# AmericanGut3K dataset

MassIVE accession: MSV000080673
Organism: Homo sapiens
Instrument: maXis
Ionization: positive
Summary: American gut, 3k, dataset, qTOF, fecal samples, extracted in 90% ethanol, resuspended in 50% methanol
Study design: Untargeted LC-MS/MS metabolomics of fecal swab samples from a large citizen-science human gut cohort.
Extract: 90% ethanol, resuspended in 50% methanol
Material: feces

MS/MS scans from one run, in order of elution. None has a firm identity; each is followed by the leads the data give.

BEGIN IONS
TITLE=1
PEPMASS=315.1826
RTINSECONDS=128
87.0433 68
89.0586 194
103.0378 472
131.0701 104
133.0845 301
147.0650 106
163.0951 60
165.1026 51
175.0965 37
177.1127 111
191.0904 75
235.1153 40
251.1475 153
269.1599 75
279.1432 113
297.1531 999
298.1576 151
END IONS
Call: Reads as magnesium adduct ion (MgC15H31O3S+).

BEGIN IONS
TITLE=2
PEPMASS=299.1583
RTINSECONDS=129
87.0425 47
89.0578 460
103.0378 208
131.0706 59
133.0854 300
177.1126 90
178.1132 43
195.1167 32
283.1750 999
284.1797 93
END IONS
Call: By mass alone: 131.0706 C6H11O3+, 103.0378 C4H7O3+.

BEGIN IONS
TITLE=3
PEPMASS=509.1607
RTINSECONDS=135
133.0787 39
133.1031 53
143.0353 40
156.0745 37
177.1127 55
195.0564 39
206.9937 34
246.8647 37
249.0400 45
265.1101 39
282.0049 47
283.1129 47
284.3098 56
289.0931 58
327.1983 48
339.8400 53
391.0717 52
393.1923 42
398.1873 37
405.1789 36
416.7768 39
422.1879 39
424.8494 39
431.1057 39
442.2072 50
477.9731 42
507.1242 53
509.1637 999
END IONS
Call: Ion formula probably C22H30NaO12+. A better scan would help confirm this.

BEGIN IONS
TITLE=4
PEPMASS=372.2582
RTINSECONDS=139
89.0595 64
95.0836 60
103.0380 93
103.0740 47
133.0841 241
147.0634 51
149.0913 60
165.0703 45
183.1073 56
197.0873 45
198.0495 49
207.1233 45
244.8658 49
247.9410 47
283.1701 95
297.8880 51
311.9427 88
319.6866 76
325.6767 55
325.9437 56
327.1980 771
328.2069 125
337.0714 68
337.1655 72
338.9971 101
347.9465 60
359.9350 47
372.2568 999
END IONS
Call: By mass alone: 149.0913 C5H13N2O3+, 103.0380 C4H7O3+, 89.0595 C4H9O2+.

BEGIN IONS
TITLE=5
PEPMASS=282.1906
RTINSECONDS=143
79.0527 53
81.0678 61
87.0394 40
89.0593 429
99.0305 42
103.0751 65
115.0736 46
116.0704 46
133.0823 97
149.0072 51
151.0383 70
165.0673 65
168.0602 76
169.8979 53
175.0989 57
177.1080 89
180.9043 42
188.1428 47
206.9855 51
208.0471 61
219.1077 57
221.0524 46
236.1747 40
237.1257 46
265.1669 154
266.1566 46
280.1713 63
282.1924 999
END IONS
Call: Fragment formulas: 103.0751 C5H11O2+, 89.0593 C4H9O2+. Ion formula probably C12H28NO6+.

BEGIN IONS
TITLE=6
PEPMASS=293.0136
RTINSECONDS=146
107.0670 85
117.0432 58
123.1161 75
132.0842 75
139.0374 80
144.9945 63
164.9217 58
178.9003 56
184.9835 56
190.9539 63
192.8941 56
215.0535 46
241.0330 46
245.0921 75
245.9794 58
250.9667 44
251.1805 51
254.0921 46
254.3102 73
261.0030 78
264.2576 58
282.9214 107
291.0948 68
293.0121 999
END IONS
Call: Ion formula C9H10N4NaO2S2+; adduct and structure open. This ion alone may not settle the call.

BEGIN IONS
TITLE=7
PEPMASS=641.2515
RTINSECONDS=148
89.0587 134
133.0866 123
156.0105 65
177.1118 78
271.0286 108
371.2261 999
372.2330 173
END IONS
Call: By mass alone: 133.0866 C6H13O3+, 89.0587 C4H9O2+.

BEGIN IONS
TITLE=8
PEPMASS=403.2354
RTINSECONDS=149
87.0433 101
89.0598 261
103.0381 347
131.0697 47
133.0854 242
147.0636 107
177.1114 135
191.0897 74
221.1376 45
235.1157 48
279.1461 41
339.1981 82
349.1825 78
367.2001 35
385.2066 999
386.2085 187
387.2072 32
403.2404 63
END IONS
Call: Reads as magnesium adduct ion (MgC14H36N4O6Na+).

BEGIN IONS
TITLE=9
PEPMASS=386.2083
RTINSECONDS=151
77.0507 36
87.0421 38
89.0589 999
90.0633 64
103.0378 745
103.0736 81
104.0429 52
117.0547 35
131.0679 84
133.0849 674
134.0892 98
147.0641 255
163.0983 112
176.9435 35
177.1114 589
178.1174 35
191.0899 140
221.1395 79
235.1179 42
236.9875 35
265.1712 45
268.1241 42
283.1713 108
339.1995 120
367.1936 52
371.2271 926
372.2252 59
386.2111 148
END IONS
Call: Reads as magnesium adduct ion (MgC13H34N2O9+).

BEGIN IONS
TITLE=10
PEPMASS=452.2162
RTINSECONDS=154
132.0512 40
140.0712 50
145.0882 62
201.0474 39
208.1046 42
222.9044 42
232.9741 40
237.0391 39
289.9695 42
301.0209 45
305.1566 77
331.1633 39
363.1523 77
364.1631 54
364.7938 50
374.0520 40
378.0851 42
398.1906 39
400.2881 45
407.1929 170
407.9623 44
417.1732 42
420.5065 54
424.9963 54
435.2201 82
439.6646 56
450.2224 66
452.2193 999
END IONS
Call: Neutral losses: CH3NO to 407.1929. By mass alone: 140.0712 C7H10NO2+.

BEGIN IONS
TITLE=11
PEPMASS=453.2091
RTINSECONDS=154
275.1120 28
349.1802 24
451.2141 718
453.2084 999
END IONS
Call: Ion formula C18H38KO10+; adduct and structure open. This ion alone may not settle the call.

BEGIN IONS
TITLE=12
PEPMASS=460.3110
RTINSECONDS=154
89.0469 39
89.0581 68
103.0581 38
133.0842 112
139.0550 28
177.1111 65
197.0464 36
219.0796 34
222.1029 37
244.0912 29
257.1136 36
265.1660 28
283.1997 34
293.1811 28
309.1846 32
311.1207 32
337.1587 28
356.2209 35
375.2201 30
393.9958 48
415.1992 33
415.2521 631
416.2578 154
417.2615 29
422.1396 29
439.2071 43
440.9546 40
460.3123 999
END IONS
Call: C20H46NO10+; most likely C20H42O10 as [M+NH4]+. No structure assigned. A better scan would help confirm this.
Structure candidates for C20H42O10 [M+NH4]+, most likely first: 44% PEG-10EO, CCOCCOCCOCCOCCOCCOCCOCCOCCOCCO; 56% other

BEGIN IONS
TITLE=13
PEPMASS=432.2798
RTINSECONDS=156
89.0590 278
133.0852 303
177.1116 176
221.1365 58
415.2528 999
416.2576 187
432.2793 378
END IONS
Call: [M+NH4]+ of C18H38O10, probably Nonaethylene glycol, OCCOCCOCCOCCOCCOCCOCCOCCOCCO. Likely class: Organooxygen compounds.
Structure candidates for C18H38O10 [M+NH4]+, most likely first: 87% Nonaethylene glycol, OCCOCCOCCOCCOCCOCCOCCOCCOCCO; 13% other

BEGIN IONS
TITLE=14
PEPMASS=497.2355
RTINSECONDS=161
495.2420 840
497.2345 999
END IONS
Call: Ion formula C20H42KO11+; adduct and structure open. This ion alone may not settle the call.

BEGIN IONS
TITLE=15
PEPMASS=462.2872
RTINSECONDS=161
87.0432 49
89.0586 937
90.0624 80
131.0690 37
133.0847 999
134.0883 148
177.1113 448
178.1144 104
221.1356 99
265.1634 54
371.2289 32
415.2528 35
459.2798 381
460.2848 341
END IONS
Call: Candidate ion formulas, none certain: C23H44NO6S+ (score 0.10, explains 65%). By mass alone: 89.0586 C4H9O2+. Often a marker: 89.0586 (polyethylene glycol unit); isomers are possible.

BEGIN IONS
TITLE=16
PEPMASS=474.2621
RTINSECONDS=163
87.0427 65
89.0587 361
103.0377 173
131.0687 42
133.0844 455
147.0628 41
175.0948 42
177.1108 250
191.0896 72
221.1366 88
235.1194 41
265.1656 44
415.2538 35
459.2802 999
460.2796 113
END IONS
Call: By mass alone: 103.0377 C4H7O3+, 89.0587 C4H9O2+. Often a marker: 89.0587 (polyethylene glycol unit); isomers are possible.

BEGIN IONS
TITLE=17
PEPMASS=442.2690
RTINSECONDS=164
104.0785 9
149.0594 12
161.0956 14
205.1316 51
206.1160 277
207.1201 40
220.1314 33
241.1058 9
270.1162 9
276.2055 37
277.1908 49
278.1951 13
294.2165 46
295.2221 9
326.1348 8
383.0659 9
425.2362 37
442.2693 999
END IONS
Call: C25H36N3O4+; most likely C25H35N3O4 as [M+H]+. No structure assigned. Likely class: Phenols.
Structure candidates for C25H35N3O4 [M+H]+, most likely first: 11% NCCCCN(CCCNC(=O)CCc1ccc(O)cc1)C(=O)CCc1ccc(O)cc1 (in silico); 5% O=C(CCc1ccc(O)cc1)NCCCCNCCCNC(=O)CCc1ccc(O)cc1 (in silico); 84% other

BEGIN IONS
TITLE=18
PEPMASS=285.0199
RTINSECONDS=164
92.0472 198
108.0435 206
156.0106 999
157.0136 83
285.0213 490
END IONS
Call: Likely Sulfachloropyridazine, Nc1ccc(S(=O)(=O)Nc2ccc(Cl)nn2)cc1 or a close isomer (C10H9ClN4O2S, [M+H]+). Likely class: Benzene and substituted derivatives. A better scan would help confirm this.
Structure candidates for C10H9ClN4O2S [M+H]+, most likely first: 30% Sulfaclozine, Nc1ccc(S(=O)(=O)Nc2cncc(Cl)n2)cc1; 23% Sulfachloropyridazine, Nc1ccc(S(=O)(=O)Nc2ccc(Cl)nn2)cc1; 3% sulfachlorpyrazine, Nc1ccc(S(=O)(=O)Nc2cnc(Cl)cn2)cc1; 44% other

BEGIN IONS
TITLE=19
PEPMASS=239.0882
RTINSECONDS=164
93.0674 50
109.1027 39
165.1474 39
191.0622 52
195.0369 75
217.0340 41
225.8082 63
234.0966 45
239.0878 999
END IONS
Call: Ion formula C10H16NaO5+; adduct and structure open. This ion alone may not settle the call.
